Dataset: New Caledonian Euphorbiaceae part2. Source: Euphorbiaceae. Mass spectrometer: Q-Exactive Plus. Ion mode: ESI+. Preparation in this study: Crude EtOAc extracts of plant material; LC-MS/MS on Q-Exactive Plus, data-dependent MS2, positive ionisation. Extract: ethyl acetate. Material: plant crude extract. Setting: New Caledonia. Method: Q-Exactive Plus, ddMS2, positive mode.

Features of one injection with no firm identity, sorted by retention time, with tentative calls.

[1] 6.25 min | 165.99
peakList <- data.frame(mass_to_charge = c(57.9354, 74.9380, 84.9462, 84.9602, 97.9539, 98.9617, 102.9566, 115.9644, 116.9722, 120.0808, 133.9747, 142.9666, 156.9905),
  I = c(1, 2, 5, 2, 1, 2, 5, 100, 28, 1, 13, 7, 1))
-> Likely inorganic or metal-containing ion. (p = 0.80)

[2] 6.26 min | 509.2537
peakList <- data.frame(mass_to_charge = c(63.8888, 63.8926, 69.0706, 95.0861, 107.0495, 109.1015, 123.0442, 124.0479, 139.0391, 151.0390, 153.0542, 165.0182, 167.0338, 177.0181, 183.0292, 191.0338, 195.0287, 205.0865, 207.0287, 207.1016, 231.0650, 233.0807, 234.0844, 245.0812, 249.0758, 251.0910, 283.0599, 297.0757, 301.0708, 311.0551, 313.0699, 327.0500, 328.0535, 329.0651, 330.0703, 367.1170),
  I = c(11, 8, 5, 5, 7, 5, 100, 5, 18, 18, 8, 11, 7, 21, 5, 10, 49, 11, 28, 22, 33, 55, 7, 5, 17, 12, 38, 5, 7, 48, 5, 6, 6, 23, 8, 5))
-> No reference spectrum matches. No confident formula. By mass alone: 139.0391 C7H7O3+, 123.0442 C7H7O2+, 107.0495 C7H7O+.

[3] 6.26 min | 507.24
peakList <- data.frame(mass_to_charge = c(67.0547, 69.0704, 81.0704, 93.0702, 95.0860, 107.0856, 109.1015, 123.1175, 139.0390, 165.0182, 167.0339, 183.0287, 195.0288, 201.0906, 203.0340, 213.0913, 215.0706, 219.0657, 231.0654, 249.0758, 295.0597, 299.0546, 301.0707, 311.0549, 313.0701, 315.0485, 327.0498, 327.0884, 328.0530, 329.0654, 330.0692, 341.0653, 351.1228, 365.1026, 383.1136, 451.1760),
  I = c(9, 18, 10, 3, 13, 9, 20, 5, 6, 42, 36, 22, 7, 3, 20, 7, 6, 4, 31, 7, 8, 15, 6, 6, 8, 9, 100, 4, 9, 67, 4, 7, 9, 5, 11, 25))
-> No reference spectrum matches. No confident formula. By mass alone: 139.0390 C7H7O3+, 123.1175 C9H15+, 109.1015 C8H13+, 107.0856 C8H11+, 95.0860 C7H11+, 81.0704 C6H9+, 69.0704 C5H9+, 67.0547 C5H7+.
